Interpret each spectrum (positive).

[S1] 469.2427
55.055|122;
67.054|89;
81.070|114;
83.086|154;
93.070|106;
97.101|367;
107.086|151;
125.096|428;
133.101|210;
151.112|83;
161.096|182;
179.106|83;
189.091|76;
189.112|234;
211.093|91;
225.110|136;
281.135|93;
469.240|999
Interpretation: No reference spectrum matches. No confident formula. Fragments with one fitting formula: 151.112 C10H15O+, 133.101 C10H13+, 125.096 C8H13O+, 107.086 C8H11+, 97.101 C7H13+, 93.070 C7H9+, 83.086 C6H11+, 81.070 C6H9+, 67.054 C5H7+, 55.055 C4H7+. Retention 4.8 min.

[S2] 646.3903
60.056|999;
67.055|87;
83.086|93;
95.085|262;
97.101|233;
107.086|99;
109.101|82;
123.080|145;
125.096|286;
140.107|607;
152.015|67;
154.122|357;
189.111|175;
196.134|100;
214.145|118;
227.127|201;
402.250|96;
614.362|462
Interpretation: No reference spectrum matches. No confident formula. Fragments with one fitting formula: 154.122 C9H16NO+, 140.107 C8H14NO+, 125.096 C8H13O+, 123.080 C8H11O+, 109.101 C8H13+, 107.086 C8H11+, 97.101 C7H13+, 95.085 C7H11+, 83.086 C6H11+, 67.055 C5H7+. Retention 4.8 min.

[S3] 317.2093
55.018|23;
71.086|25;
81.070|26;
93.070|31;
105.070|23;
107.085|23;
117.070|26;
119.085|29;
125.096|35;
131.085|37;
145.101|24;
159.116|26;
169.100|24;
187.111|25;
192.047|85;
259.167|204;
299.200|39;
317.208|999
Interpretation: Ion C18H30NaO3+, likely [M+Na]+ of C18H30O3; structure open. Class: Fatty Acyls. Another ion of the same compound would help confirm this. Retention 4.9 min.
Annotated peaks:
  55.018 = C3H3O+
  71.086 = C5H11+
  81.070 = C6H9+
  93.070 = C7H9+
  105.070 = C8H9+
  107.085 = C8H11+
  117.070 = C9H9+
  119.085 = C9H11+
  125.096 = C8H13O+
  131.085 = C10H11+
  145.101 = C11H13+
  159.116 = C12H15+
  169.100 = C13H13+
  259.167 = C15H24NaO2+ (loss of C3H6O)
  317.208 = precursor

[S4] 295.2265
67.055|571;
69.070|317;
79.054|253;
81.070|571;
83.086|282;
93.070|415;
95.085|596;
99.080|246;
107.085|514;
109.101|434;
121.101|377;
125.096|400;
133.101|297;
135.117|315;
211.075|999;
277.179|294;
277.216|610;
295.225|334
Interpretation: The ion is C18H31O3+. Retention 4.9 min.
Annotated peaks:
  67.055 = C5H7+
  69.070 = C5H9+
  79.054 = C6H7+
  81.070 = C6H9+
  83.086 = C6H11+
  93.070 = C7H9+
  95.085 = C7H11+
  99.080 = C6H11O+
  107.085 = C8H11+
  109.101 = C8H13+
  121.101 = C9H13+
  125.096 = C8H13O+
  133.101 = C10H13+
  135.117 = C10H15+
  277.216 = C18H29O2+ (loss of H2O)
  295.225 = precursor

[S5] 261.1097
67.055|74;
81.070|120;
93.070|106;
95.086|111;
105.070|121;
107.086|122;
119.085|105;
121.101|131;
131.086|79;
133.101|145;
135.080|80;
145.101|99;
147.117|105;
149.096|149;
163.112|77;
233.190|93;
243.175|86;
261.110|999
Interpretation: Ion C13H18NaO4+, likely [M+Na]+ of C13H18O4; structure open. Retention 5.0 min.
Annotated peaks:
  67.055 = C5H7+
  81.070 = C6H9+
  93.070 = C7H9+
  95.086 = C7H11+
  105.070 = C8H9+
  107.086 = C8H11+
  119.085 = C9H11+
  121.101 = C9H13+
  131.086 = C10H11+
  133.101 = C10H13+
  135.080 = C9H11O+
  145.101 = C11H13+
  147.117 = C11H15+
  149.096 = C10H13O+
  163.112 = C11H15O+ (loss of C2H3NaO3)
  261.110 = precursor

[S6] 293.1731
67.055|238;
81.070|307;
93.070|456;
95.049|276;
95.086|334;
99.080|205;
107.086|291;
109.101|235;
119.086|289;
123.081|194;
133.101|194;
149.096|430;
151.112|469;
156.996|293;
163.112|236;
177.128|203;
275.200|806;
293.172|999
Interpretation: Tentative composition C15H26NaO4+. This scan alone may not settle the call. Retention 5.0 min.
Annotated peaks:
  67.055 = C5H7+
  81.070 = C6H9+
  93.070 = C7H9+
  95.049 = C6H7O+
  95.086 = C7H11+
  99.080 = C6H11O+
  107.086 = C8H11+
  109.101 = C8H13+
  119.086 = C9H11+
  123.081 = C8H11O+
  133.101 = C10H13+
  149.096 = C10H13O+
  151.112 = C10H15O+
  163.112 = C11H15O+
  177.128 = C12H17O+
  293.172 = precursor

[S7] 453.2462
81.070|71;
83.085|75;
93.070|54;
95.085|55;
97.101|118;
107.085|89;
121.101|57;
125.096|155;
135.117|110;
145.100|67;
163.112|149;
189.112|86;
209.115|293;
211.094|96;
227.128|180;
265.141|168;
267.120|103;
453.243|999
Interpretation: Possibly a dimer of the ion at 227.128. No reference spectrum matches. Tentative formulas, best first: C22H38NaO8+, score 0.23. Fragments with one fitting formula: 163.112 C11H15O+, 135.117 C10H15+, 125.096 C8H13O+, 121.101 C9H13+, 107.085 C8H11+, 97.101 C7H13+, 95.085 C7H11+, 93.070 C7H9+, 83.085 C6H11+, 81.070 C6H9+. Retention 5.0 min.

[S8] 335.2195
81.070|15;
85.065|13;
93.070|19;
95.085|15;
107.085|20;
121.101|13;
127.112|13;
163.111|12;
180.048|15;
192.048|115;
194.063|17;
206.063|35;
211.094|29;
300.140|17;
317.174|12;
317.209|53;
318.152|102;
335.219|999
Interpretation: Tentative composition C18H32NaO4+. This scan alone may not settle the call. Retention 5.0 min.

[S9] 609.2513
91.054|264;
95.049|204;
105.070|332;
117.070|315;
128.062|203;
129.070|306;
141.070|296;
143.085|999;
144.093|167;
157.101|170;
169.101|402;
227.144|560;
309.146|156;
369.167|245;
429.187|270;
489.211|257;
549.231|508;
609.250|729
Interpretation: Ion C28H42NaO13+, likely [M+Na]+ of C28H42O13; structure open. Retention 5.0 min.
Annotated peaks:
  91.054 = C7H7+
  95.049 = C6H7O+
  105.070 = C8H9+
  117.070 = C9H9+
  128.062 = C10H8+•
  129.070 = C10H9+
  141.070 = C11H9+
  143.085 = C11H11+
  144.093 = C11H12+•
  157.101 = C12H13+
  169.101 = C13H13+
  227.144 = C16H19O+
  309.146 = C18H22NaO3+
  369.167 = C20H26NaO5+
  429.187 = C22H30NaO7+
  549.231 = C26H38NaO11+ (loss of C2H4O2)
  609.250 = precursor

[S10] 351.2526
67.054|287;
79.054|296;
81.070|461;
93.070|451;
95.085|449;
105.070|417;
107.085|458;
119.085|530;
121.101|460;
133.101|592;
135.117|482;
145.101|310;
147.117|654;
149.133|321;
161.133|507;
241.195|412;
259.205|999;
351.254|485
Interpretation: Ion C21H35O4+, likely [M+H]+ of C21H34O4; structure open. Retention 5.0 min.
Annotated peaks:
  67.054 = C5H7+
  79.054 = C6H7+
  81.070 = C6H9+
  93.070 = C7H9+
  95.085 = C7H11+
  105.070 = C8H9+
  107.085 = C8H11+
  119.085 = C9H11+
  121.101 = C9H13+
  133.101 = C10H13+
  135.117 = C10H15+
  145.101 = C11H13+
  147.117 = C11H15+
  149.133 = C11H17+
  161.133 = C12H17+
  241.195 = C18H25+
  259.205 = C18H27O+ (loss of C3H8O3)
  351.254 = precursor

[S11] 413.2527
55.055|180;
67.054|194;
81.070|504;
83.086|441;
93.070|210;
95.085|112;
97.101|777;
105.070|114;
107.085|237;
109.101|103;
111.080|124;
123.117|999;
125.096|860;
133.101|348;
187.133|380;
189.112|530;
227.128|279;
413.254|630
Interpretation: Tentative composition C22H37O7+. Retention 5.1 min.
Annotated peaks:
  55.055 = C4H7+
  67.054 = C5H7+
  81.070 = C6H9+
  83.086 = C6H11+
  93.070 = C7H9+
  95.085 = C7H11+
  97.101 = C7H13+
  105.070 = C8H9+
  107.085 = C8H11+
  109.101 = C8H13+
  111.080 = C7H11O+
  123.117 = C9H15+
  125.096 = C8H13O+
  133.101 = C10H13+
  187.133 = C10H19O3+
  189.112 = C9H17O4+
  227.128 = C12H19O4+
  413.254 = precursor

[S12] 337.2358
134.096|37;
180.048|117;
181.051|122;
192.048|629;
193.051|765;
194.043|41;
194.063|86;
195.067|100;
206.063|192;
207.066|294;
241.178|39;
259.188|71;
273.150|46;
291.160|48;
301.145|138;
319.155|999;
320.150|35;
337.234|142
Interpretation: Tentative composition C20H33O4+. This scan alone may not settle the call. Some main peaks are unassigned, so the spectrum may be mixed. Retention 5.1 min.

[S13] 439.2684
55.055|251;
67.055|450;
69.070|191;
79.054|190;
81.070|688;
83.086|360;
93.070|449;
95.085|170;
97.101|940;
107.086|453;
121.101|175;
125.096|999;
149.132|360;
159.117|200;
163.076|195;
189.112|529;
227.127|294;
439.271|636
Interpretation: Tentative composition C24H39O7+. Retention 5.1 min.
Annotated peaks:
  55.055 = C4H7+
  67.055 = C5H7+
  69.070 = C5H9+
  79.054 = C6H7+
  81.070 = C6H9+
  83.086 = C6H11+
  93.070 = C7H9+
  95.085 = C7H11+
  97.101 = C7H13+
  107.086 = C8H11+
  121.101 = C9H13+
  125.096 = C8H13O+
  149.132 = C11H17+
  159.117 = C12H15+
  163.076 = C10H11O2+
  189.112 = C9H17O4+
  227.127 = C12H19O4+
  439.271 = precursor

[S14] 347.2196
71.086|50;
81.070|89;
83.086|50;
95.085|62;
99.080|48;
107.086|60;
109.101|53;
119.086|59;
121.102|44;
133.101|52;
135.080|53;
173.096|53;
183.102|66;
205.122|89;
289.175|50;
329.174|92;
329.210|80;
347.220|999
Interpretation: Tentative composition C19H32NaO4+. Another ion of the same compound would help confirm this. Retention 5.1 min.
Annotated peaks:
  71.086 = C5H11+
  81.070 = C6H9+
  83.086 = C6H11+
  95.085 = C7H11+
  99.080 = C6H11O+
  107.086 = C8H11+
  109.101 = C8H13+
  119.086 = C9H11+
  121.102 = C9H13+
  133.101 = C10H13+
  135.080 = C9H11O+
  173.096 = C12H13O+
  183.102 = C10H15O3+
  205.122 = C13H17O2+
  329.210 = C19H30NaO3+ (loss of H2O)
  347.220 = precursor

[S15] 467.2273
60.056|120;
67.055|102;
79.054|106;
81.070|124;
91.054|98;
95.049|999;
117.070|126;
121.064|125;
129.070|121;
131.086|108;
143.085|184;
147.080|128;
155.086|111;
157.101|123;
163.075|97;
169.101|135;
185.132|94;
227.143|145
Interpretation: Ion C24H35O9+, likely [M+H]+ of C24H34O9; structure open. Retention 5.2 min.
Annotated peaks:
  67.055 = C5H7+
  79.054 = C6H7+
  81.070 = C6H9+
  91.054 = C7H7+
  95.049 = C6H7O+
  117.070 = C9H9+
  121.064 = C8H9O+
  129.070 = C10H9+
  131.086 = C10H11+
  143.085 = C11H11+
  147.080 = C10H11O+
  155.086 = C12H11+
  157.101 = C12H13+
  163.075 = C10H11O2+
  169.101 = C13H13+
  185.132 = C14H17+
  227.143 = C16H19O+

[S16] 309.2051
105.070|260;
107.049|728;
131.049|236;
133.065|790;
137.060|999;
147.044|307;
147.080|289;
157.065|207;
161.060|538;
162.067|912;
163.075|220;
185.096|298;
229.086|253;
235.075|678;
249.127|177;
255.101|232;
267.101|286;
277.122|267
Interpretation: Tentative composition C18H29O4+. Retention 5.2 min.
Annotated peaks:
  105.070 = C8H9+
  107.049 = C7H7O+
  131.049 = C9H7O+
  133.065 = C9H9O+
  137.060 = C8H9O2+
  147.044 = C9H7O2+
  147.080 = C10H11O+
  157.065 = C11H9O+
  161.060 = C10H9O2+
  162.067 = C10H10O2+•
  163.075 = C10H11O2+

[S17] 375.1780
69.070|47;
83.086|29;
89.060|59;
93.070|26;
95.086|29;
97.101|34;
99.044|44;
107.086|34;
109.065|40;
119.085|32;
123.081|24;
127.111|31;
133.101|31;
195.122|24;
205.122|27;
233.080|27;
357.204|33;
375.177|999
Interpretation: Tentative composition C19H28NaO6+. Retention 5.2 min.
Annotated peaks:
  69.070 = C5H9+
  83.086 = C6H11+
  89.060 = C4H9O2+
  93.070 = C7H9+
  95.086 = C7H11+
  97.101 = C7H13+
  99.044 = C5H7O2+
  107.086 = C8H11+
  109.065 = C7H9O+
  119.085 = C9H11+
  123.081 = C8H11O+
  127.111 = C8H15O+
  133.101 = C10H13+
  195.122 = C8H19O5+
  205.122 = C13H17O2+
  375.177 = precursor

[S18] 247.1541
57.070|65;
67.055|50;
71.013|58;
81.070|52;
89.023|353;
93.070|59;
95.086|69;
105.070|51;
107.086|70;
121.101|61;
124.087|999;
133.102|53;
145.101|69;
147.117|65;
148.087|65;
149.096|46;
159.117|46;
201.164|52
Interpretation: The ion is C12H23O5+. This scan alone may not settle the call. Retention 5.2 min.

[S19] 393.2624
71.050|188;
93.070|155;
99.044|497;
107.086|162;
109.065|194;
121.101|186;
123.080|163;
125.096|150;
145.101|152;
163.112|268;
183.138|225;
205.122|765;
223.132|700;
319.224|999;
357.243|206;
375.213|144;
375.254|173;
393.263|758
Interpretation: Tentative composition C23H37O5+. Retention 5.2 min.
Annotated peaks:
  71.050 = C4H7O+
  93.070 = C7H9+
  99.044 = C5H7O2+
  107.086 = C8H11+
  109.065 = C7H9O+
  121.101 = C9H13+
  123.080 = C8H11O+
  125.096 = C8H13O+
  145.101 = C11H13+
  163.112 = C11H15O+
  183.138 = C11H19O2+
  205.122 = C13H17O2+
  223.132 = C13H19O3+
  357.243 = C23H33O3+ (loss of 2 H2O)
  393.263 = precursor

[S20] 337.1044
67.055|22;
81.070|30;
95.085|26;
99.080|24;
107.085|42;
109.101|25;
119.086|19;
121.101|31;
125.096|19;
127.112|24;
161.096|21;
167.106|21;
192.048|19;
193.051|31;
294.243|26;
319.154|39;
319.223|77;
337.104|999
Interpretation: Ion C18H18NaO5+, likely [M+Na]+ of C18H18O5; structure open. This scan alone may not settle the call. Retention 5.2 min.
Annotated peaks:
  67.055 = C5H7+
  81.070 = C6H9+
  95.085 = C7H11+
  99.080 = C6H11O+
  107.085 = C8H11+
  109.101 = C8H13+
  119.086 = C9H11+
  121.101 = C9H13+
  125.096 = C8H13O+
  161.096 = C11H13O+
  167.106 = C10H15O2+
  337.104 = precursor

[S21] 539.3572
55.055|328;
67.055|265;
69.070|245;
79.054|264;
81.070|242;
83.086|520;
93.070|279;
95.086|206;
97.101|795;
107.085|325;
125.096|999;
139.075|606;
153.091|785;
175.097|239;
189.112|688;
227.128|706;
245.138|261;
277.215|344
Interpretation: Tentative composition C30H51O8+. This scan alone may not settle the call. Retention 5.2 min.
Annotated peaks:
  55.055 = C4H7+
  67.055 = C5H7+
  69.070 = C5H9+
  79.054 = C6H7+
  81.070 = C6H9+
  83.086 = C6H11+
  93.070 = C7H9+
  95.086 = C7H11+
  97.101 = C7H13+
  107.085 = C8H11+
  125.096 = C8H13O+
  139.075 = C8H11O2+
  153.091 = C9H13O2+
  175.097 = C8H15O4+
  189.112 = C9H17O4+
  227.128 = C12H19O4+
  245.138 = C12H21O5+
  277.215 = C18H29O2+

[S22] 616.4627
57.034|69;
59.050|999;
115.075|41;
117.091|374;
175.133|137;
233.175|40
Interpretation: [M+NH4]+ of C30H62O11, probably PPG (10), CC(O)COC(C)COC(C)COC(C)COC(C)COC(C)COC(C)COC(C)COC(C)COC(C)CO. Class: Organooxygen compounds. Retention 5.2 min.
Annotated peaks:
  57.034 = C3H5O+
  59.050 = C3H7O+
  115.075 = C6H11O2+
  117.091 = C6H13O2+
  175.133 = C9H19O3+
Candidates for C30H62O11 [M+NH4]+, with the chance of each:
  PPG (10), CC(O)COC(C)COC(C)COC(C)COC(C)COC(C)COC(C)COC(C)COC(C)COC(C)CO, p=0.81
  CC(O)COC(C)COC(C)COC(C)COC(C)COCC(C)OCC(C)OCC(C)OCC(C)OCC(C)O, p=0.06
  none of these, p=0.13

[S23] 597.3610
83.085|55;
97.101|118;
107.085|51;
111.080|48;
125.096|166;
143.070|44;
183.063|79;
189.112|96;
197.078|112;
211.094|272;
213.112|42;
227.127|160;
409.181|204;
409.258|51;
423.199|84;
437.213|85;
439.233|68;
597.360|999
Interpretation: Ion C30H54NaO10+, likely [M+Na]+ of C30H54O10; structure open. This scan alone may not settle the call. Retention 5.2 min.
Annotated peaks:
  83.085 = C6H11+
  97.101 = C7H13+
  107.085 = C8H11+
  111.080 = C7H11O+
  125.096 = C8H13O+
  143.070 = C7H11O3+
  183.063 = C7H12NaO4+
  189.112 = C9H17O4+
  197.078 = C8H14NaO4+
  211.094 = C9H16NaO4+
  213.112 = C11H17O4+
  227.127 = C12H19O4+
  409.258 = C23H37O6+
  423.199 = C20H32NaO8+
  437.213 = C21H34NaO8+
  597.360 = precursor

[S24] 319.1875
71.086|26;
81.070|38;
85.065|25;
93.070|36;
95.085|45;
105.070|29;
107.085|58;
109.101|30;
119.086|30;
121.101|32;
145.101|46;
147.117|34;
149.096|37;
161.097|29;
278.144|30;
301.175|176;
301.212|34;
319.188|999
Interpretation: Ion C17H28NaO4+, likely [M+Na]+ of C17H28O4; structure open. This scan alone may not settle the call. Retention 5.2 min.
Annotated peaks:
  71.086 = C5H11+
  81.070 = C6H9+
  85.065 = C5H9O+
  93.070 = C7H9+
  95.085 = C7H11+
  105.070 = C8H9+
  107.085 = C8H11+
  109.101 = C8H13+
  119.086 = C9H11+
  121.101 = C9H13+
  145.101 = C11H13+
  147.117 = C11H15+
  149.096 = C10H13O+
  319.188 = precursor

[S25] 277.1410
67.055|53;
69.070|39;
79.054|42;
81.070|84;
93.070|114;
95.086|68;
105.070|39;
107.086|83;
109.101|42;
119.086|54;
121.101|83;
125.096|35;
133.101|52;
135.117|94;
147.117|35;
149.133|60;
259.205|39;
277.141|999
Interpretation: Ion C14H22NaO4+, likely [M+Na]+ of C14H22O4; structure open. Retention 5.2 min.
Annotated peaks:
  67.055 = C5H7+
  69.070 = C5H9+
  79.054 = C6H7+
  81.070 = C6H9+
  93.070 = C7H9+
  95.086 = C7H11+
  105.070 = C8H9+
  107.086 = C8H11+
  109.101 = C8H13+
  119.086 = C9H11+
  121.101 = C9H13+
  125.096 = C8H13O+
  133.101 = C10H13+
  135.117 = C10H15+
  147.117 = C11H15+
  149.133 = C11H17+
  277.141 = precursor

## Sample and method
Source given for the study: environmental samples
Acquired on: Q Exactive
Preparation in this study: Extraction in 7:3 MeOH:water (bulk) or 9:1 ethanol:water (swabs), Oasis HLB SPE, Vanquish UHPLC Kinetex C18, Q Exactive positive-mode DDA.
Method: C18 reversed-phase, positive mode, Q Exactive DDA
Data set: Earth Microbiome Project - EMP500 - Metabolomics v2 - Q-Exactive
